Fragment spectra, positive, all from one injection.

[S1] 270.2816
226.2525 : 100 [C15H32N+], 270.2787 : 48 [C17H36NO+ precursor], 227.2550 : 39, 268.2638 : 14, 170.1903 : 9 [C11H24N+], 111.1159 : 4 [C8H15+], 228.2579 : 4
What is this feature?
Best ion formula, uncertain: C17H36NO+. (p = 0.69). RT = 6.2 min

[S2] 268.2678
226.2524 : 100 [C15H32N+], 227.2567 : 13
Best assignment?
C17H34NO+; most likely C17H33NO as [M+H]+. No structure assigned. (p = 0.72). RT = 6.4 min

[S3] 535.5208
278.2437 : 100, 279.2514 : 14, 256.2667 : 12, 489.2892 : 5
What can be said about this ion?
Ion formula C34H67N2O2+; adduct and structure open. A better scan would help confirm this. Much of the strong signal is not assigned to this ion. RT = 6.5 min

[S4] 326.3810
326.3776 : 100 [C22H48N+ precursor], 186.2216 : 13 [C12H28N+], 187.2250 : 1, 184.2076 : 1 [C12H26N+]
Best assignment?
Tentatively Didecyl-dimethylammonium, CCCCCCCCCC[N+](C)(C)CCCCCCCCCC or a related isomer (C22H48N, [M]+). A better scan would help confirm this. (p = 0.54). RT = 6.5 min.
Structure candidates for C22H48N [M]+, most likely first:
- Didecyl-dimethylammonium, CCCCCCCCCC[N+](C)(C)CCCCCCCCCC, p=31%
- something else, p=69%

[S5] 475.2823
475.2756 : 100 [C22H45NaO7P+ precursor], 341.3058 : 32 [C21H41O3+], 381.2957 : 10 [C21H42NaO4+], 342.3117 : 9, 209.0135 : 7, 458.2751 : 4, 457.2744 : 4 [C22H43NaO6P+], 134.9787 : 4, 343.3159 : 3, 363.2902 : 2 [C21H40NaO3+], 163.1478 : 2 [C12H19+], 443.2502 : 2 [C21H41NaO6P+], 382.3102 : 2, 283.2324 : 1
Identity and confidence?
C22H45NaO7P+; most likely C22H45O7P as [M+Na]+. No structure assigned. Class: Glycerophospholipids. (p = 0.78). RT = 6.7 min.
Structure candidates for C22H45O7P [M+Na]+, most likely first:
- CCCCCCCCCCCCCCCCCC(=O)OCC(O)COP(=O)(O)OC, p=46%
- CCCCCCCCCCCCCCCCCC(=O)OC(CO)COP(=O)(O)OC (in silico), p=3%
- something else, p=51%

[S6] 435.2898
112.9983 : 100 [CH6O4P+], 169.0256 : 42 [C4H10O5P+], 191.1775 : 11 [C14H23+], 243.2057 : 7, 339.2861 : 7 [C21H39O3+], 109.1018 : 6 [C8H13+], 143.0773 : 4, 393.3609 : 4
What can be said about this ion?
Best ion formula, uncertain: C22H44O6P+. Another ion of the same compound would help confirm this. (p = 0.84). RT = 6.7 min

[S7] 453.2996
341.3054 : 100 [C21H41O3+], 112.9987 : 51 [CH6O4P+], 342.3074 : 26, 169.0256 : 26 [C4H10O5P+], 285.2780 : 6 [C18H37O2+], 147.0454 : 4 [C9H7O2+]
Annotation?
Tentatively CCCCCCCCCCCCCCCCCC(=O)OCC(O)COP(=O)(O)OC or a related isomer (C22H45O7P, [M+H]+). Class: Glycerophospholipids. (p = 0.66). RT = 6.7 min.
Structure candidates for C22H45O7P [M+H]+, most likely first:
- CCCCCCCCCCCCCCCCCC(=O)OCC(O)COP(=O)(O)OC, p=66%
- CCCCCCCCCCCCCCCCCC(=O)OC(CO)COP(=O)(O)OC (in silico), p=3%
- something else, p=31%

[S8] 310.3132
268.2976 : 100 [C18H38N+], 269.3040 : 21, 270.2822 : 11 [C17H36NO+], 226.2507 : 9 [C15H32N+], 212.2375 : 7 [C14H30N+], 95.0838 : 7 [C7H11+], 97.1000 : 7 [C7H13+], 293.2931 : 5, 114.1225 : 5, 254.2484 : 5 [C16H32NO+], 135.1161 : 4 [C10H15+], 149.1303 : 4
Which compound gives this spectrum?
Best ion formula, uncertain: C20H40NO+. (p = 0.78). RT = 7.4 min

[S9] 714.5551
262.2523 : 100 [C18H32N+], 263.2536 : 20, 280.2629 : 12 [C18H34NO+], 250.2518 : 11 [C17H32N+], 516.4760 : 7 [C34H62NO2+]
What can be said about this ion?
Tentatively the lipid HexCer 34:2;O3 (C40H75NO9, [M+H]+). (p = 0.52). RT = 8.2 min

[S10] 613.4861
613.4783 : 100 [C39H65O5+ precursor], 335.2534 : 44, 595.4686 : 25 [C39H63O4+], 261.2243 : 24 [C18H29O+], 135.1158 : 22 [C10H15+], 95.0819 : 20, 539.4457 : 16 [C36H59O3+], 149.1328 : 16 [C11H17+], 521.4247 : 16 [C32H57O5+], 109.0959 : 15, 133.1026 : 15 [C10H13+], 119.0874 : 15 [C9H11+], 259.2035 : 13 [C18H27O+], 596.4623 : 13
Annotation?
Best ion formula, uncertain: C39H65O5+. (p = 0.76). RT = 8.2 min

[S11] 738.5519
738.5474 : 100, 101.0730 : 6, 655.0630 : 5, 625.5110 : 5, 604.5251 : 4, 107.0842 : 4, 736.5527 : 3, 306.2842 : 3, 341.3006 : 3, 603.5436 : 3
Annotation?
Best ion formula, uncertain: C40H77NNaO9+. Another ion of the same compound would help confirm this. RT = 8.4 min

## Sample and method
Listed for the study as a whole: Solanum lycopersicum, Capsicum annuum, Solanum umbelliferum
Instrument: micrOTOF-Q II
Fruit state: green
Material: fruit
Extract: ethyl acetate:methanol:water 2:2:1
Data set: 3D Nightshades MTQ
MassIVE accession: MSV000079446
